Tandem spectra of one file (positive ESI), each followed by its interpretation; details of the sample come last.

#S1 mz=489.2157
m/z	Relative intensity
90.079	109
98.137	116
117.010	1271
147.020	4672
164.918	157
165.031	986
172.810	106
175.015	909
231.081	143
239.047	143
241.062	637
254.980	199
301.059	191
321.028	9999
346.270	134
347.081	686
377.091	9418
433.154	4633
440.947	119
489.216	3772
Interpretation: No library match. Ranked ion formulas (unconfirmed): C23H39O7P2+ (88% of fragment height); C28H35NaO4P+ (87% of fragment height). Mass differences fit C4H8 to 433.154. RT = 1250 s

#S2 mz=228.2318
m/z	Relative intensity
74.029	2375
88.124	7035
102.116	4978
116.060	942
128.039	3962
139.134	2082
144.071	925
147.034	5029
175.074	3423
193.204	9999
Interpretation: Tentative composition C14H30NO+. Much of the strong signal is not assigned to this ion. RT = 1254 s

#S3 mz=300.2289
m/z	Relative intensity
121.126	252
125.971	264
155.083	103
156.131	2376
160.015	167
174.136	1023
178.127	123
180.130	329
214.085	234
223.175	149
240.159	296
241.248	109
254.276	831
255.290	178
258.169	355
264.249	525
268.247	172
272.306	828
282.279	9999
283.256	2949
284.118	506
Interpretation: Ion formula C18H31NNaO+; adduct and structure open. This ion alone may not settle the call. Much of the strong signal is not assigned to this ion. RT = 1259 s

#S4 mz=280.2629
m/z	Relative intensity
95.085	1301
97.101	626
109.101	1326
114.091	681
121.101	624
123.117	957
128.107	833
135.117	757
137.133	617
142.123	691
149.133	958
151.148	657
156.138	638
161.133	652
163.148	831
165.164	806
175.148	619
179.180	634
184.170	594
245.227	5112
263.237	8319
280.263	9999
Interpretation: Probably FA 18:2 amide, C18H33NO, as [M+H]+. RT = 1262 s.
Assigned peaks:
280.263: precursor
263.237: C18H31O+ loss of NH3
245.227: C18H29+ loss of H2O + NH3
184.170: C11H22NO+ loss of C7H12
179.180: C13H23+
165.164: C12H21+
163.148: C12H19+
156.138: C9H18NO+
151.148: C11H19+
149.133: C11H17+
142.123: C8H16NO+
137.133: C10H17+
135.117: C10H15+
128.107: C7H14NO+
123.117: C9H15+
121.101: C9H13+
114.091: C6H12NO+
109.101: C8H13+
97.101: C7H13+
95.085: C7H11+

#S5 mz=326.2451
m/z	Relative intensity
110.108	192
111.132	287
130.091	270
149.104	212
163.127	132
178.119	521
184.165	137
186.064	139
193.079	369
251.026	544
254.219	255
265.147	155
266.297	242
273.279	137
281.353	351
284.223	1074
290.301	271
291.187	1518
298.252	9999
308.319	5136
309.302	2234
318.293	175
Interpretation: A weak lead: FA 20:4 amide, C20H33NO, [M+Na]+. This ion alone may not settle the call. RT = 1269 s.
Assigned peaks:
298.252: C19H33NNa+ loss of CO
178.119: C9H17NNaO+

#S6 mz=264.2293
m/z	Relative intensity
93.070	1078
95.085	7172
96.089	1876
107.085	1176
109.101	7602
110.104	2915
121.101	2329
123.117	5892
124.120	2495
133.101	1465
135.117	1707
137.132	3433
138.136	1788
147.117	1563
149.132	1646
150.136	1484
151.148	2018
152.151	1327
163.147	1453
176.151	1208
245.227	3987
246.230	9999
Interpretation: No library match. Formula: undetermined. RT = 1270 s

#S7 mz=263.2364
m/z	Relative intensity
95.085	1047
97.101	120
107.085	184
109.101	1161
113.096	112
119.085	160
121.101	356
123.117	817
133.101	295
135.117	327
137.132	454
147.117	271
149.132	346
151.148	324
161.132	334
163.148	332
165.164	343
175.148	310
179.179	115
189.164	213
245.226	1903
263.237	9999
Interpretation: Probably FA 18:2, C18H32O2, as [M+H-H2O]+. RT = 1271 s.
Assigned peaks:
263.237: precursor
245.226: C18H29+ loss of H2O
189.164: C14H21+ loss of C4H10O
179.179: C13H23+ loss of C5H8O
175.148: C13H19+ loss of C5H12O
165.164: C12H21+ loss of C6H10O
163.148: C12H19+
161.132: C12H17+
151.148: C11H19+
149.132: C11H17+
147.117: C11H15+
137.132: C10H17+
135.117: C10H15+
133.101: C10H13+
123.117: C9H15+
121.101: C9H13+
119.085: C9H11+
113.096: C7H13O+
109.101: C8H13+
107.085: C8H11+
97.101: C7H13+
95.085: C7H11+

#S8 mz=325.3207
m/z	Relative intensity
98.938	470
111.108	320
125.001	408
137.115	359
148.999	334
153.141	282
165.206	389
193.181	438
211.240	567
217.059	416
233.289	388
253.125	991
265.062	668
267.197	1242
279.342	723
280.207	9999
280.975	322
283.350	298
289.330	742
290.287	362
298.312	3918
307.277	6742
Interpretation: Ion formula C20H41N2O+; adduct and structure open. This scan alone may not settle the call. Much of the strong signal is not assigned to this ion. RT = 1277 s

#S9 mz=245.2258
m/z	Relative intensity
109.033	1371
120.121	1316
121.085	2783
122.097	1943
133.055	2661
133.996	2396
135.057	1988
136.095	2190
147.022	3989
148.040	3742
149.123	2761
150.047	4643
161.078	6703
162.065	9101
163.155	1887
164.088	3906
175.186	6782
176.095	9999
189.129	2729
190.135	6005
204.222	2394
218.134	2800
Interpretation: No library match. Formula: undetermined. RT = 1277 s

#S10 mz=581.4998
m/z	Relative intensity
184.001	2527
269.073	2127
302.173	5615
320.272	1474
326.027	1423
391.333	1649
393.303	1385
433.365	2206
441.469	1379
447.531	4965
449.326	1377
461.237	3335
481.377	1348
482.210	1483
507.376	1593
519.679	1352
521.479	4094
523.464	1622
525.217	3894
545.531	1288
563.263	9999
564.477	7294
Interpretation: Tentative composition C36H66N2NaO2+. This ion alone may not settle the call. RT = 1283 s

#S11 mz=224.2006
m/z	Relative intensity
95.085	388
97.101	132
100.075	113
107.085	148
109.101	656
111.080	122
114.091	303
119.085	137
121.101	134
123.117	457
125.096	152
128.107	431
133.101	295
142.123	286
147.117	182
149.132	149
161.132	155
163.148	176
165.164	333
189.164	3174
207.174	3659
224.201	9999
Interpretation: A weak lead: FA 14:2 amide, C14H25NO, [M+H]+. RT = 1284 s.
Assigned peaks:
224.201: precursor
207.174: C14H23O+ loss of NH3
189.164: C14H21+ loss of H2O + NH3
165.164: C12H21+ loss of C2H5NO
163.148: C12H19+ loss of C2H7NO
161.132: C12H17+ loss of C2H9NO
149.132: C11H17+ loss of C3H9NO
147.117: C11H15+ loss of C3H11NO
142.123: C8H16NO+ loss of C6H10
128.107: C7H14NO+ loss of C7H12
125.096: C8H13O+ loss of C6H13N
123.117: C9H15+
114.091: C6H12NO+
109.101: C8H13+
107.085: C8H11+
95.085: C7H11+

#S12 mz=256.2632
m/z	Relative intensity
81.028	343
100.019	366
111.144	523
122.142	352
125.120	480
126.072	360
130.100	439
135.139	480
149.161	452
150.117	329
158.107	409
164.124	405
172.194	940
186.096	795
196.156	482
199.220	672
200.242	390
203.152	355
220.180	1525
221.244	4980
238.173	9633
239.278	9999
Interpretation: Tentative composition C16H34NO+. Much of the strong signal is not assigned to this ion. RT = 1297 s

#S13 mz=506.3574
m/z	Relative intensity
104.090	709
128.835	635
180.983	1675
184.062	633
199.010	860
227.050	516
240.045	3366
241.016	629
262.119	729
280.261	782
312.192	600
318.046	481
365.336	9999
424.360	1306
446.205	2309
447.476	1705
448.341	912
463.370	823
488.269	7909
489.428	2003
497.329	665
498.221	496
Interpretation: Tentative composition C26H53NO6P+. This scan alone may not settle the call. RT = 1310 s

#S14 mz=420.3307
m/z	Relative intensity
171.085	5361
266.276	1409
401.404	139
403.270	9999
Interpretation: Tentative composition C22H46NO6+. This scan alone may not settle the call. Much of the strong signal is not assigned to this ion. RT = 1313 s

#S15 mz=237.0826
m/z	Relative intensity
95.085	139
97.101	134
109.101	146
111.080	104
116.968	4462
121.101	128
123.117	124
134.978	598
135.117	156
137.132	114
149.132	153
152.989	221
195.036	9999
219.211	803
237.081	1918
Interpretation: Likely calcium adduct ion: CaC8H21O3S+. RT = 1313 s

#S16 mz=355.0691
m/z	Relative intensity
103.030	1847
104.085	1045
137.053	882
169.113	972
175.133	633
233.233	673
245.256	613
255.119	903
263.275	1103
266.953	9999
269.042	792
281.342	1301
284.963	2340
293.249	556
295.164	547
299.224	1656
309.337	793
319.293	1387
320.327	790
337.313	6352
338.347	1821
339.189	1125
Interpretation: Likely siloxane background ion. This scan alone may not settle the call. RT = 1316 s

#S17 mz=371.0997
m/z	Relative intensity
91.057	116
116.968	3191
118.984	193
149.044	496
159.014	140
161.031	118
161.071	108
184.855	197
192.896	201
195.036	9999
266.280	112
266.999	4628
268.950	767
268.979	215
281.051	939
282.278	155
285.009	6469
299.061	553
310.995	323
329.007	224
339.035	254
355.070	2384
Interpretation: Likely siloxane background ion. RT = 1317 s

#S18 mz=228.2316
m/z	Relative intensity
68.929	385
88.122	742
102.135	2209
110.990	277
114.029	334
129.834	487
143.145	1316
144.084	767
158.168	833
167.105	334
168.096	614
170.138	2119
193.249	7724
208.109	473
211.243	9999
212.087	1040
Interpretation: Tentative composition C14H30NO+. This scan alone may not settle the call. Much of the strong signal is not assigned to this ion. RT = 1320 s

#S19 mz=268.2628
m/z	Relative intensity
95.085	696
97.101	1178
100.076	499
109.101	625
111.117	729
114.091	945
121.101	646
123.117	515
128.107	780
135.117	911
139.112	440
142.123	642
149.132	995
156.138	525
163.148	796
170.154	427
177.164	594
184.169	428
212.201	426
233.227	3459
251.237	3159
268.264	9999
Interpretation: A weak lead: FA 17:1 amide, C17H33NO, [M+H]+. RT = 1321 s.
Assigned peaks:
268.264: precursor
251.237: C17H31O+ loss of NH3
233.227: C17H29+ loss of H2O + NH3
212.201: C13H26NO+ loss of C4H8
184.169: C11H22NO+ loss of C6H12
170.154: C10H20NO+ loss of C7H14
156.138: C9H18NO+
142.123: C8H16NO+
139.112: C9H15O+
135.117: C10H15+
128.107: C7H14NO+
123.117: C9H15+
121.101: C9H13+
114.091: C6H12NO+
111.117: C8H15+
109.101: C8H13+
100.076: C5H10NO+
97.101: C7H13+
95.085: C7H11+

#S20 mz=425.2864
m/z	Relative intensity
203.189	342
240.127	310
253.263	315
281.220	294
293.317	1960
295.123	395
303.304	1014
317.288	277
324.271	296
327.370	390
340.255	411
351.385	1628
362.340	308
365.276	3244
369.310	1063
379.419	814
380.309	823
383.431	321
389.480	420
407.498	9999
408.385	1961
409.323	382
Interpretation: Tentative composition C22H42NaO6+. This ion alone may not settle the call. Much of the strong signal is not assigned to this ion. RT = 1323 s

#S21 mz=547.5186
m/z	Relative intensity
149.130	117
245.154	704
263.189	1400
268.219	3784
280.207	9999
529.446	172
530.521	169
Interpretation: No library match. Ranked ion formulas (unconfirmed): C35H67N2O2+ (86% of fragment height). Top candidate: [M+H]+ of C35H66N2O2. RT = 1328 s

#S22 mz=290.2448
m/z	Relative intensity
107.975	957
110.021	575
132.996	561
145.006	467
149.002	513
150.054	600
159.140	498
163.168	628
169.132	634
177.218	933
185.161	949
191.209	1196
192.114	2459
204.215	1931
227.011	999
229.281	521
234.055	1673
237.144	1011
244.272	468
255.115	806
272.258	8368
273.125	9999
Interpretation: Ion formula C17H33NNaO+; adduct and structure open. This ion alone may not settle the call. Much of the strong signal is not assigned to this ion. RT = 1329 s

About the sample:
Sample origin: Homo sapiens
Acquired on: LTQ Orbitrap Velos
Study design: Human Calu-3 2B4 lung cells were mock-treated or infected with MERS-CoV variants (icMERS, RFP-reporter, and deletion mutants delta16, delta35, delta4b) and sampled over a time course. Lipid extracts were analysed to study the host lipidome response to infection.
Material: Calu-3 2B4 cells
Method: lipidomics, positive mode
Time: 24 hours
Treatment: mock infection
Study: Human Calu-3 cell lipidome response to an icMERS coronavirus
